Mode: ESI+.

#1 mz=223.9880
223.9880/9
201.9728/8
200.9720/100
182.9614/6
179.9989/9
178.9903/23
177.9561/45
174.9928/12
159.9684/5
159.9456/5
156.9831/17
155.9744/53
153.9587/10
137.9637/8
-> Reads as inorganic or metal-containing ion. (p = 0.80). Retention 724 s.

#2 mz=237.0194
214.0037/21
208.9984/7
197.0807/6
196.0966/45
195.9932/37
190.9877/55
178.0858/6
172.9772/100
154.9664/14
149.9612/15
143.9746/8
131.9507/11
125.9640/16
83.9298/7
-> Likely iron adduct ion: FeC8H11N3O2+. This scan alone may not settle the call. (p = 0.86). Retention 733 s.

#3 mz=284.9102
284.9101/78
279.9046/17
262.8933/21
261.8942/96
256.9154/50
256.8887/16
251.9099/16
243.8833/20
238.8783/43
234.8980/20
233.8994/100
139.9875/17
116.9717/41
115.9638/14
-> Reads as inorganic or metal-containing ion. (p = 0.80). Retention 727 s.

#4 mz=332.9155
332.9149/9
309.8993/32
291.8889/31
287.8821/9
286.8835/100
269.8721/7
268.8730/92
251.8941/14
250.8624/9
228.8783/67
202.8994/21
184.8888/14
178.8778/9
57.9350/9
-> Reads as inorganic or metal-containing ion. (p = 0.80). Retention 728 s.

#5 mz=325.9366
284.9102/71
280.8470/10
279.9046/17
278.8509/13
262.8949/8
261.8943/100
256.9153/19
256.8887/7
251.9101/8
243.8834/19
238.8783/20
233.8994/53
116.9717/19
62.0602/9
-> Reads as inorganic or metal-containing ion. (p = 0.80). Retention 727 s.

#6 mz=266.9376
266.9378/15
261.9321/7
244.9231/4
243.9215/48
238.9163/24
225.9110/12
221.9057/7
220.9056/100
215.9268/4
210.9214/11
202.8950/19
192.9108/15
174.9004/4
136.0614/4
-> Reads as inorganic or metal-containing ion. (p = 0.80). Retention 731 s.

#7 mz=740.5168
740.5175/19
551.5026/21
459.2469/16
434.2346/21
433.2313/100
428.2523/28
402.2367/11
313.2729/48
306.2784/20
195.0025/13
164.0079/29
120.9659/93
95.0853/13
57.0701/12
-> Ion C39H76NNaO8P+, likely [M+Na]+ of C39H76NO8P; structure open. (p = 0.74). Retention 724 s.
Fragment ions: 57.0701 = C4H9+; 95.0853 = C7H11+; 164.0079 = C2H8NNaO4P+; 195.0025 = C3H9NaO6P+; 306.2784 = C20H36NO+; 313.2729 = C19H37O3+; 402.2367 = C18H38NNaO5P+; 428.2523 = C20H40NNaO5P+; 433.2313 = C19H39NaO7P+; 459.2469 = C21H41NaO7P+; 551.5026 = C35H67O4+; 740.5175 = C39H76NNaO8P+ (precursor)

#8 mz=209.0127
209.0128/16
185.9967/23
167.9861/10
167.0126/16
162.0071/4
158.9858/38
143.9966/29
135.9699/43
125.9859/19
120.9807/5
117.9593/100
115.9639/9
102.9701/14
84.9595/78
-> Reads as inorganic or metal-containing ion. (p = 0.80). Retention 728 s.

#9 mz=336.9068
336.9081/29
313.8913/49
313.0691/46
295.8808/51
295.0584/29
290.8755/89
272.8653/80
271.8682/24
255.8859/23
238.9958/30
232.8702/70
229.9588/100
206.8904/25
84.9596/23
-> Reads as inorganic or metal-containing ion. (p = 0.80). Retention 729 s.

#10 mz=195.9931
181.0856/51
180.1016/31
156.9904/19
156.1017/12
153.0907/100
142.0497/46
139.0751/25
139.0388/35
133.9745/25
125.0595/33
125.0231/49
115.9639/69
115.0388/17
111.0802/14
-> Reads as inorganic or metal-containing ion. This scan alone may not settle the call. (p = 0.78). Retention 729 s.

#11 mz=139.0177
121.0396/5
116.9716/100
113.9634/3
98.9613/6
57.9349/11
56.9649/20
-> Reads as inorganic or metal-containing ion. (p = 0.80). Retention 731 s.

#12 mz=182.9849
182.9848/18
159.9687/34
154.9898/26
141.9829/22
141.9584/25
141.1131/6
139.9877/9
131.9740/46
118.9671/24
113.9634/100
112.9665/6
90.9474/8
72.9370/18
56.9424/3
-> Reads as inorganic or metal-containing ion. (p = 0.80). Retention 732 s.

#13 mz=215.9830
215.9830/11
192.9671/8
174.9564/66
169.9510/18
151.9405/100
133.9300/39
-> Reads as inorganic or metal-containing ion. (p = 0.80). Retention 728 s.

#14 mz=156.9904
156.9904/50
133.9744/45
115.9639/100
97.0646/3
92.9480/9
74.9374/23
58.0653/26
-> Reads as inorganic or metal-containing ion. (p = 0.80). Retention 727 s.

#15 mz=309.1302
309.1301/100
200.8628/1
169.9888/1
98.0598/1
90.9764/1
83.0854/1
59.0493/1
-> Best ion formula, uncertain: C14H22NaO6+. This scan alone may not settle the call. Retention 725 s.

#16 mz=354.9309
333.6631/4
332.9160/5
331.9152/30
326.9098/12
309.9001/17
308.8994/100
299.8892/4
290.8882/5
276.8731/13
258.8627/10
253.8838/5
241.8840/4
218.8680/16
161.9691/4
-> Reads as inorganic or metal-containing ion. (p = 0.80). Retention 728 s.

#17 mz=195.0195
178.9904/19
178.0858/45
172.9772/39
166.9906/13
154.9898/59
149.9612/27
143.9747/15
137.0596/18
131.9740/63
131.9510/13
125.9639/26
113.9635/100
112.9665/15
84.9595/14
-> Reads as inorganic or metal-containing ion. This scan alone may not settle the call. (p = 0.78). Retention 730 s.

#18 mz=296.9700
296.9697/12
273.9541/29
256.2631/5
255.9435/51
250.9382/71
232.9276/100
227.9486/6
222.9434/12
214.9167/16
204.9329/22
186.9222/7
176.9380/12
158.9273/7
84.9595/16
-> Reads as inorganic or metal-containing ion. (p = 0.80). Retention 731 s.

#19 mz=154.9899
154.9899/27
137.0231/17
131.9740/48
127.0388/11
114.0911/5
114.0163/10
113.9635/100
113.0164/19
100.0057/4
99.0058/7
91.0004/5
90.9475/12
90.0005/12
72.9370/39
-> Likely iron adduct ion: FeC4H7N2O+. (p = 0.91). Retention 732 s.

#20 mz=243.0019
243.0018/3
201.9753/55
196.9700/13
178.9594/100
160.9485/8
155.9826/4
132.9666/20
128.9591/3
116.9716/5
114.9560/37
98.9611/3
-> Reads as inorganic or metal-containing ion. (p = 0.80). Retention 728 s.

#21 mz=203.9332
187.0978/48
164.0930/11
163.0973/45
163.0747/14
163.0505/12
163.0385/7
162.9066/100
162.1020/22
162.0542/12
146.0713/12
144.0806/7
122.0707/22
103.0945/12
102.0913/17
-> Unknown. Retention 725 s.

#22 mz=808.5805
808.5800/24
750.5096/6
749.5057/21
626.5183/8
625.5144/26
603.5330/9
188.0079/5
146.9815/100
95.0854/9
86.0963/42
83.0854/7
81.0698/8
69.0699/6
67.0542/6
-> Ion C44H84NNaO8P+, likely [M+Na]+ of C44H84NO8P; structure open. Likely class: Glycerophospholipids. (p = 0.82). Retention 723 s.
Fragment ions: 67.0542 = C5H7+; 69.0699 = C5H9+; 81.0698 = C6H9+; 83.0854 = C6H11+; 86.0963 = C5H12N+; 95.0854 = C7H11+; 146.9815 = C2H5NaO4P+; 188.0079 = C4H8NNaO4P+; 749.5057 = C41H75NaO8P+ (C3H9N lost); 808.5800 = C44H84NNaO8P+ (precursor)

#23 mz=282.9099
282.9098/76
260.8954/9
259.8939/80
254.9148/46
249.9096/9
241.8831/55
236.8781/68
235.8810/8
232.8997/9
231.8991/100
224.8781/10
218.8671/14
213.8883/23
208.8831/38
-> Reads as inorganic or metal-containing ion. (p = 0.80). Retention 732 s.

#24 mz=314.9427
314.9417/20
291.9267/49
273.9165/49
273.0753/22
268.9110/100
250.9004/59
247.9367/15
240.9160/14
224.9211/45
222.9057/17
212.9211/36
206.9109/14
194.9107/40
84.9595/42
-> Reads as inorganic or metal-containing ion. (p = 0.80). Retention 729 s.

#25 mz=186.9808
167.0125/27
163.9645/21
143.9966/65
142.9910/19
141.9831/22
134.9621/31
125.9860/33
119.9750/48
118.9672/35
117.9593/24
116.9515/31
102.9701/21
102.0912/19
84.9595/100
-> Likely calcium adduct ion: CaC7H3N2O2+. (p = 0.80). Retention 732 s.

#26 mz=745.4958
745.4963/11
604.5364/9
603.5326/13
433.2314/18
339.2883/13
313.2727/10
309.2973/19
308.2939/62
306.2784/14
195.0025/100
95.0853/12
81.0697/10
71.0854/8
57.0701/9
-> Ion C38H75NaO10P+, likely [M+Na]+ of C38H75O10P; structure open. (p = 0.75). Retention 723 s.
Fragment ions: 57.0701 = C4H9+; 71.0854 = C5H11+; 81.0697 = C6H9+; 95.0853 = C7H11+; 195.0025 = C3H9NaO6P+; 313.2727 = C19H37O3+; 339.2883 = C21H39O3+; 433.2314 = C19H39NaO7P+; 603.5326 = C37H72NaO4+; 745.4963 = C38H75NaO10P+ (precursor)

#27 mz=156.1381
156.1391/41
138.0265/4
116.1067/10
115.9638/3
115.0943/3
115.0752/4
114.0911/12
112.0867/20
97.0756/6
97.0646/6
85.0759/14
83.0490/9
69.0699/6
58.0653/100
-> Tentatively Triacetonamine, CC1(C)CC(=O)CC(C)(C)N1 (C9H17NO, [M+H]+). (p = 0.61). Retention 725 s.
Chance of each structure for C9H17NO [M+H]+: Triacetonamine, CC1(C)CC(=O)CC(C)(C)N1, p=0.61; 3-amino-3,5,5-trimethylcyclohexan-1-one, CC1(C)CC(=O)CC(C)(N)C1, p=0.06; 6-amino-2,6-dimethylhept-2-en-4-one, CC(C)=CC(=O)CC(C)(C)N, p=0.04; other, p=0.29
Fragment ions: 58.0653 = C3H8N+ (C6H10O lost); 69.0699 = C5H9+ (C4H9NO lost); 83.0490 = C5H7O+ (C4H11N lost); 97.0646 = C6H9O+ (C3H9N lost); 114.0911 = C6H12NO+ (C3H6 lost); 116.1067 = C6H14NO+ (C3H4 lost); 156.1391 = C9H18NO+ (precursor)

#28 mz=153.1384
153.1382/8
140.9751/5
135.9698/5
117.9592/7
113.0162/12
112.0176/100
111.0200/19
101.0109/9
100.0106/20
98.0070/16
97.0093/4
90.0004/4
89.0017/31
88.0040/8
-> The ion is C9H17N2+. This ion alone may not settle the call. Some main peaks are unassigned, so the spectrum may be mixed. Retention 726 s.

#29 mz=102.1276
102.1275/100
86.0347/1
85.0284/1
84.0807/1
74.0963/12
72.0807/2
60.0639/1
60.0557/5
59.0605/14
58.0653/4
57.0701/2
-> The ion is C6H16N+. (p = 1.00). Retention 725 s.
Fragment ions: 57.0701 = C4H9+ (C2H7N lost); 58.0653 = C3H8N+ (C3H8 lost); 72.0807 = C4H10N+ (C2H6 lost); 74.0963 = C4H12N+ (C2H4 lost); 102.1275 = C6H16N+ (precursor)

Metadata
Mass spectrometer: Q Exactive
Sample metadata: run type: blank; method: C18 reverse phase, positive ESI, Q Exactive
Study: Chemical and Genetic Fungal Diversity
Repository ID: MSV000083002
